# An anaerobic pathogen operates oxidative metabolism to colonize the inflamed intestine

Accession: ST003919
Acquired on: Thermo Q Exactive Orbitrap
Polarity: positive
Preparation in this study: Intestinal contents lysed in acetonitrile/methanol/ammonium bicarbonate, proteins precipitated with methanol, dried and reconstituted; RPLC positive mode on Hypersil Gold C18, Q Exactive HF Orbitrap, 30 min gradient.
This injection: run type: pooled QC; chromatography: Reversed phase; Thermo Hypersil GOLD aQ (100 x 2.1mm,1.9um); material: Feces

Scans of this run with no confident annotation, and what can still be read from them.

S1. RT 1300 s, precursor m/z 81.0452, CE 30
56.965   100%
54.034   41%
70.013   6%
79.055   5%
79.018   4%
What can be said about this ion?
Precursor loses HCN to 54.034. By mass alone: 54.034 C3H4N+. No formula scored well. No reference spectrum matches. The spectrum may be mixed.

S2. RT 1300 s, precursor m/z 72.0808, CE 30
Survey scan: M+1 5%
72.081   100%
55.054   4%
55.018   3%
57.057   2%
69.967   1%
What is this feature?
Precursor loses NH3 to 55.054. C4H10N+; most likely C4H9N as [M+H]+. No structure assigned.
Ranked candidates for C4H9N [M+H]+: Pyrrolidine, C1CCNC1 (0.19); butan-2-imine, CCC(C)=N (0.04); other (0.77)

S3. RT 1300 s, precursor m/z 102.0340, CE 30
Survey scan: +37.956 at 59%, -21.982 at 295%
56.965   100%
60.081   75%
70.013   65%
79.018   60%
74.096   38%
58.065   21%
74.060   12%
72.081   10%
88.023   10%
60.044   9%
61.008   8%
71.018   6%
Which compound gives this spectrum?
No formula scored well. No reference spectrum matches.

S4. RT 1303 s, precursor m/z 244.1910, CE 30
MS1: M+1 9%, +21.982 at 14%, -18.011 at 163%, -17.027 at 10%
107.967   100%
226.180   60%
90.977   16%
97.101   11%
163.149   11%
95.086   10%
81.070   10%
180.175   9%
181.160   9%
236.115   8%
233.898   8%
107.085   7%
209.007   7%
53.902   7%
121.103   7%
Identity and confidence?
Precursor loses H2O to 226.180. C13H26NO3+; most likely C13H25NO3 as [M+H]+. No structure assigned. Some main peaks are unassigned, so the spectrum may be mixed.

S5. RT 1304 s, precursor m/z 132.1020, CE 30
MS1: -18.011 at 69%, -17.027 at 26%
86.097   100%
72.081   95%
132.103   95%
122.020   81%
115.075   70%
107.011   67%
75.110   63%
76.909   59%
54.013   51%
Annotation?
Precursor loses NH3 to 115.075, CH2O2 to 86.097, C2H4O2 to 72.081. Ion formula C6H14NO2+; adduct and structure open.

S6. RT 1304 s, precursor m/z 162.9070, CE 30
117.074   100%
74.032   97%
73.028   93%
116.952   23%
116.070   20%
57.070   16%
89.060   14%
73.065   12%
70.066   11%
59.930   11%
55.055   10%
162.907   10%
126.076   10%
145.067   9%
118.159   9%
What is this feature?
No formula scored well. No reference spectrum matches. The spectrum may be mixed.

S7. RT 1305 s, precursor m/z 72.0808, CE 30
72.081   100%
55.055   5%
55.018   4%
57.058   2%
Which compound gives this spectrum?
Precursor loses NH3 to 55.055. Ion formula C4H10N+; adduct and structure open.

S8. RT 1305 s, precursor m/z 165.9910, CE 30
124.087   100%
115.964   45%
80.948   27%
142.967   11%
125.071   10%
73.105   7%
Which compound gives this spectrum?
Reads as inorganic or metal-containing ion.

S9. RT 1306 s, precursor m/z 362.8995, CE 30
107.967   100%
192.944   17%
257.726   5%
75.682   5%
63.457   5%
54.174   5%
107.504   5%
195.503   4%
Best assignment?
Reads as salt cluster ion (N4O12Na5+). A better scan would help confirm this.

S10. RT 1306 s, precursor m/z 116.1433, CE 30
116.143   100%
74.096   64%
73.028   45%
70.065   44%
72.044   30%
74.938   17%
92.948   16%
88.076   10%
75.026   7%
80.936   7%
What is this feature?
Precursor loses C3H6 to 74.096. Tentative composition C7H18N+. The spectrum may be mixed.

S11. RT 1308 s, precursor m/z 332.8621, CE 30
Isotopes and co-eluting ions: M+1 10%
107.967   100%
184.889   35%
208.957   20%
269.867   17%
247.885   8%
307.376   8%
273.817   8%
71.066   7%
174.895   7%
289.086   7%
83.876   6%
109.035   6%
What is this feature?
Reads as inorganic or metal-containing ion.

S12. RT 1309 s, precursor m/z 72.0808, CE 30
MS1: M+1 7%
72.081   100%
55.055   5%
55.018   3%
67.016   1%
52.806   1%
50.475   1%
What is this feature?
Precursor loses NH3 to 55.055. Ion formula C4H10N+; adduct and structure open.

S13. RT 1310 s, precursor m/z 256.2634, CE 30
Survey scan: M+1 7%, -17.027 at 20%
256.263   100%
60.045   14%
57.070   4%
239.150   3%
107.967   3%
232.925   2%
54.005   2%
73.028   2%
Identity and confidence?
Likely N-tetradecylacetamide, CCCCCCCCCCCCCCNC(C)=O or a close isomer (C16H33NO, [M+H]+). Likely class: Carboxylic acids and derivatives.
Ranked candidates for C16H33NO [M+H]+: N-tetradecylacetamide, CCCCCCCCCCCCCCNC(C)=O (0.75); N-(12-methyltridecyl)acetamide, CC(=O)NCCCCCCCCCCCC(C)C (0.05); other (0.20)

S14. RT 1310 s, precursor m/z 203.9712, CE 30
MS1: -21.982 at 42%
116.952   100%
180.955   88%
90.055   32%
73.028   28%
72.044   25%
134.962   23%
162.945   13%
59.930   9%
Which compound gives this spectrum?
Reads as inorganic or metal-containing ion.

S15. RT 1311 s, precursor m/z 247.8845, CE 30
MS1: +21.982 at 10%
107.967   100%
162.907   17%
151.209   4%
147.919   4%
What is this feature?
Reads as inorganic or metal-containing ion. A better scan would help confirm this.
